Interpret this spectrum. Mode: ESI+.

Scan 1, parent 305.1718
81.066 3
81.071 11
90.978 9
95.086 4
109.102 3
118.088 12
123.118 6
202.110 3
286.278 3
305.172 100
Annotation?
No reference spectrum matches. Formula: undetermined. By mass alone: 109.102 C8H13+, 95.086 C7H11+, 81.071 C6H9+. Retention time: 279 s.

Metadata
Organisms in the study include: Homo sapiens, Propionibacterium acnes
MS platform: Q Exactive
Preparation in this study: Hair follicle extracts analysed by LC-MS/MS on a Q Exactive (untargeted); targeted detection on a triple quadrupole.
Data set: hair follicles propimycin detection
